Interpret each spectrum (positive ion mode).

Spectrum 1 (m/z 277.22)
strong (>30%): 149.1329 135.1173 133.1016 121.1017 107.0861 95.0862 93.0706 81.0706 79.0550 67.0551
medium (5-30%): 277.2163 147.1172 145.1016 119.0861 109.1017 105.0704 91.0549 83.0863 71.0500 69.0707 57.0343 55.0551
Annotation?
By mass alone: 71.0500 C4H7O+, 69.0707 C5H9+, 67.0551 C5H7+, 57.0343 C3H5O+, 55.0551 C4H7+. RT = 271 s

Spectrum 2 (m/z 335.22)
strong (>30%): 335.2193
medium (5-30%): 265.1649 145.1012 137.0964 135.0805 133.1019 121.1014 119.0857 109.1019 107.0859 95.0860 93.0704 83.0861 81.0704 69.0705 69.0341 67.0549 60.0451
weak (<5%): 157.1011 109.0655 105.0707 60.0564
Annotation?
By mass alone: 157.1011 C12H13+, 119.0857 C9H11+, 109.1019 C8H13+, 109.0655 C7H9O+, 107.0859 C8H11+, 105.0707 C8H9+, 95.0860 C7H11+, 93.0704 C7H9+, 83.0861 C6H11+, 81.0704 C6H9+, 69.0705 C5H9+, 69.0341 C4H5O+, 67.0549 C5H7+, 60.0451 C2H6NO+. RT = 272 s

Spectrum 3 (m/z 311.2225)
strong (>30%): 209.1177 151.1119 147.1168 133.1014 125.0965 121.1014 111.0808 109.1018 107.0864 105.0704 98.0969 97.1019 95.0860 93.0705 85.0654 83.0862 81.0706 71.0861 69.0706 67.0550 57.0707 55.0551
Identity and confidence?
By mass alone: 109.1018 C8H13+, 107.0864 C8H11+, 105.0704 C8H9+, 98.0969 C6H12N+, 97.1019 C7H13+, 95.0860 C7H11+, 93.0705 C7H9+, 83.0862 C6H11+, 81.0706 C6H9+, 71.0861 C5H11+, 69.0706 C5H9+, 67.0550 C5H7+, 57.0707 C4H9+, 55.0551 C4H7+. RT = 272 s

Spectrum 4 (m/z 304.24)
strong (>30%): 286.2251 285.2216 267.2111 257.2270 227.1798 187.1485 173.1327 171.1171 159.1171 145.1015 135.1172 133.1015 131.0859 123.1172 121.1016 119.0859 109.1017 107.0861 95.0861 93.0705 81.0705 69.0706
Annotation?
By mass alone: 173.1327 C13H17+, 171.1171 C13H15+, 131.0859 C10H11+, 119.0859 C9H11+, 109.1017 C8H13+, 107.0861 C8H11+, 95.0861 C7H11+, 93.0705 C7H9+, 81.0705 C6H9+, 69.0706 C5H9+. RT = 272 s

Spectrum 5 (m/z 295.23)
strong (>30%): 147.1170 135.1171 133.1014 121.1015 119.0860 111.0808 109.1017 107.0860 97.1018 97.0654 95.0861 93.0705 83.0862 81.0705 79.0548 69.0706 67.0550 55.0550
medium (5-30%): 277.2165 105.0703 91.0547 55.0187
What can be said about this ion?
By mass alone: 95.0861 C7H11+, 93.0705 C7H9+, 91.0547 C7H7+, 83.0862 C6H11+, 81.0705 C6H9+, 79.0548 C6H7+, 69.0706 C5H9+, 67.0550 C5H7+, 55.0550 C4H7+, 55.0187 C3H3O+. Possible markers: 91.0547 (benzyl or tropylium). RT = 273 s

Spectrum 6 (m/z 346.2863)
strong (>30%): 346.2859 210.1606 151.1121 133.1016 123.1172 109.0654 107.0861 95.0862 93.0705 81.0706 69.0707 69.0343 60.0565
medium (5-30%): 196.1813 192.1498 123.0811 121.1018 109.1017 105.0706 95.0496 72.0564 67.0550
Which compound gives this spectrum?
By mass alone: 109.1017 C8H13+, 107.0861 C8H11+, 105.0706 C8H9+, 95.0862 C7H11+, 93.0705 C7H9+, 81.0706 C6H9+, 69.0707 C5H9+, 69.0343 C4H5O+, 67.0550 C5H7+. RT = 275 s

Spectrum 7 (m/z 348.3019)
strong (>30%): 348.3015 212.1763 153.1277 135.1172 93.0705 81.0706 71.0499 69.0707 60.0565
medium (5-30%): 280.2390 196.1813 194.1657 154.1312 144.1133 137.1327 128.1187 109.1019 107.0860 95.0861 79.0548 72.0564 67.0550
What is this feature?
By mass alone: 137.1327 C10H17+, 109.1019 C8H13+, 107.0860 C8H11+, 95.0861 C7H11+, 93.0705 C7H9+, 81.0706 C6H9+, 79.0548 C6H7+, 71.0499 C4H7O+, 69.0707 C5H9+, 67.0550 C5H7+. RT = 275 s

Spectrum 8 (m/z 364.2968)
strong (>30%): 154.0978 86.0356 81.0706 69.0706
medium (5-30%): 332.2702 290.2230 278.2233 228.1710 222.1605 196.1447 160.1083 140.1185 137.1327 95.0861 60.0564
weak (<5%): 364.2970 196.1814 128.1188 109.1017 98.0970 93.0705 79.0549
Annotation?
By mass alone: 137.1327 C10H17+, 95.0861 C7H11+, 81.0706 C6H9+, 69.0706 C5H9+. RT = 276 s

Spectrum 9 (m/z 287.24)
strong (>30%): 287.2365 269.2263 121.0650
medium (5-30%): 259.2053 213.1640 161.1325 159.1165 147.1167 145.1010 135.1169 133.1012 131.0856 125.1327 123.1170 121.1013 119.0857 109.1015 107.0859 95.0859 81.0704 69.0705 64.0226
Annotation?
By mass alone: 125.1327 C9H17+, 81.0704 C6H9+, 69.0705 C5H9+. RT = 278 s

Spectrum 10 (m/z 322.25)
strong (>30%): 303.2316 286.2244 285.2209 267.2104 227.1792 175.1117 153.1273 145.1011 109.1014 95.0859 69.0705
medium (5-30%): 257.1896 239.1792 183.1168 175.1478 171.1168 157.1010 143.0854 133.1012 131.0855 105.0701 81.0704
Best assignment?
By mass alone: 171.1168 C13H15+, 157.1010 C12H13+, 143.0854 C11H11+, 131.0855 C10H11+, 109.1014 C8H13+, 105.0701 C8H9+, 95.0859 C7H11+, 81.0704 C6H9+, 69.0705 C5H9+. RT = 278 s

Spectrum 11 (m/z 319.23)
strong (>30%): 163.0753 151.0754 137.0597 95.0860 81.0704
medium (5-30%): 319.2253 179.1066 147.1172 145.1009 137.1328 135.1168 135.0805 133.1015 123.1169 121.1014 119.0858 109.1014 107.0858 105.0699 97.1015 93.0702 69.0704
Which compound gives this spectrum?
By mass alone: 119.0858 C9H11+, 109.1014 C8H13+, 107.0858 C8H11+, 105.0699 C8H9+, 97.1015 C7H13+, 95.0860 C7H11+, 93.0702 C7H9+, 81.0704 C6H9+, 69.0704 C5H9+. RT = 279 s

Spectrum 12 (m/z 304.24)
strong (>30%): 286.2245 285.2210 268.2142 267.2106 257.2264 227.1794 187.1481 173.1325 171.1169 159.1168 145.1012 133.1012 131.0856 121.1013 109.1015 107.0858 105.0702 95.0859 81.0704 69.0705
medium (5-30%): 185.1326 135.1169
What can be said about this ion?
By mass alone: 173.1325 C13H17+, 171.1169 C13H15+, 131.0856 C10H11+, 109.1015 C8H13+, 107.0858 C8H11+, 105.0702 C8H9+, 95.0859 C7H11+, 81.0704 C6H9+, 69.0705 C5H9+. RT = 279 s

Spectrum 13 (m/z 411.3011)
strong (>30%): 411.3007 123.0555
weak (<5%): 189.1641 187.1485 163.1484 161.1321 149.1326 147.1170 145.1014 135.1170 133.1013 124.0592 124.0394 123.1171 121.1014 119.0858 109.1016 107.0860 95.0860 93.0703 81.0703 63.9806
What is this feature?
By mass alone: 95.0860 C7H11+. RT = 281 s

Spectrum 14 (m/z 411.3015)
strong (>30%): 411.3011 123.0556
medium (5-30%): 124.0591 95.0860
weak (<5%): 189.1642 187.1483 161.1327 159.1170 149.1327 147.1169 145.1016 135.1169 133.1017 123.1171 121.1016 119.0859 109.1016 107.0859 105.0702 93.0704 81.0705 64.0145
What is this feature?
By mass alone: 109.1016 C8H13+, 95.0860 C7H11+, 81.0705 C6H9+. RT = 281 s

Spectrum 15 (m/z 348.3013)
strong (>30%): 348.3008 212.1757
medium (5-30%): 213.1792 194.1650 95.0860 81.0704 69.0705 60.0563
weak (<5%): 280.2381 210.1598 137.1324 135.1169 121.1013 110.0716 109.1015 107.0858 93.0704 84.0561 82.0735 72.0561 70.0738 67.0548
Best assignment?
By mass alone: 95.0860 C7H11+, 81.0704 C6H9+, 69.0705 C5H9+. RT = 282 s

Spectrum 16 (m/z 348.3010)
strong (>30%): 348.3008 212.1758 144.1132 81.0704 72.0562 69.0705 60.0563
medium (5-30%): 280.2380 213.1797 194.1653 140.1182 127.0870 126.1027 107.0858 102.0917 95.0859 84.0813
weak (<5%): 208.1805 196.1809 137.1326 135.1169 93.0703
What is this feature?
By mass alone: 140.1182 C7H14N3+, 107.0858 C8H11+, 95.0859 C7H11+, 84.0813 C5H10N+, 81.0704 C6H9+, 69.0705 C5H9+. Possible markers: 84.0813 (lysine or pipecolate immonium). RT = 285 s

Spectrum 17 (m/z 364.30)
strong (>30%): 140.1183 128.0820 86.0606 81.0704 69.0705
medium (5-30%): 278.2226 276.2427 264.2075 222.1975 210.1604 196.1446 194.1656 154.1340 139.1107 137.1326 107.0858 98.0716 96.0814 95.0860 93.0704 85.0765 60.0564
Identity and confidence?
By mass alone: 137.1326 C10H17+, 107.0858 C8H11+, 96.0814 C6H10N+, 95.0860 C7H11+, 93.0704 C7H9+, 86.0606 C4H8NO+, 85.0765 C4H9N2+, 81.0704 C6H9+, 69.0705 C5H9+. RT = 285 s

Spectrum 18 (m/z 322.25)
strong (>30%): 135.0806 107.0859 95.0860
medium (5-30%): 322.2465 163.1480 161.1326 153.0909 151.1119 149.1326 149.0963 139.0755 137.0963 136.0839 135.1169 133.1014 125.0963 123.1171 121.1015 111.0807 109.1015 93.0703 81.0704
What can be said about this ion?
By mass alone: 163.1480 C12H19+, 109.1015 C8H13+, 107.0859 C8H11+, 95.0860 C7H11+, 93.0703 C7H9+, 81.0704 C6H9+. RT = 286 s

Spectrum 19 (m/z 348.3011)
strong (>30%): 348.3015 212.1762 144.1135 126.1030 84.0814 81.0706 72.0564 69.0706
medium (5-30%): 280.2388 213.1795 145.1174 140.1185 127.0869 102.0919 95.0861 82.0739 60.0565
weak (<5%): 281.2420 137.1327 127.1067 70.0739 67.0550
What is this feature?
By mass alone: 95.0861 C7H11+, 84.0814 C5H10N+, 81.0706 C6H9+, 69.0706 C5H9+. Possible markers: 84.0814 (lysine or pipecolate immonium). RT = 287 s

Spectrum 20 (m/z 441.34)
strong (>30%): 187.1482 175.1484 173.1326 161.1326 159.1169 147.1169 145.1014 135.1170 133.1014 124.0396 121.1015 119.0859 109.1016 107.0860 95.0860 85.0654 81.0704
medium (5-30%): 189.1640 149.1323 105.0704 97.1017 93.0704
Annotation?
By mass alone: 173.1326 C13H17+, 119.0859 C9H11+, 109.1016 C8H13+, 107.0860 C8H11+, 105.0704 C8H9+, 97.1017 C7H13+, 95.0860 C7H11+, 93.0704 C7H9+, 81.0704 C6H9+. RT = 287 s

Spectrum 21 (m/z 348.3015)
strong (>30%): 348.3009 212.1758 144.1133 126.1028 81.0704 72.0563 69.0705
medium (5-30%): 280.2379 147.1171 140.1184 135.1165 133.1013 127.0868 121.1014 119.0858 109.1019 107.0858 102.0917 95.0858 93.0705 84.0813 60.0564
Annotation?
By mass alone: 119.0858 C9H11+, 109.1019 C8H13+, 107.0858 C8H11+, 95.0858 C7H11+, 93.0705 C7H9+, 84.0813 C5H10N+, 81.0704 C6H9+, 69.0705 C5H9+. Possible markers: 84.0813 (lysine or pipecolate immonium). RT = 288 s

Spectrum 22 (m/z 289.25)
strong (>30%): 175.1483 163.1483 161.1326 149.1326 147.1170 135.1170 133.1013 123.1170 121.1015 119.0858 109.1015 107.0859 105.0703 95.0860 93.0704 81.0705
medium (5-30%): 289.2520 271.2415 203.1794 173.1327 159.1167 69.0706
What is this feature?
By mass alone: 109.1015 C8H13+, 95.0860 C7H11+, 81.0705 C6H9+, 69.0706 C5H9+. RT = 289 s

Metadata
Organism or sample type: Euphorbiaceae
MS platform: Q-Exactive Plus
Preparation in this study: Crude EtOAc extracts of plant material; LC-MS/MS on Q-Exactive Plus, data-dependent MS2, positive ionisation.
Extract: ethyl acetate
Method: Q-Exactive Plus, ddMS2, positive mode
Setting: New Caledonia
Material: plant crude extract
Project: New Caledonian Euphorbiaceae part2
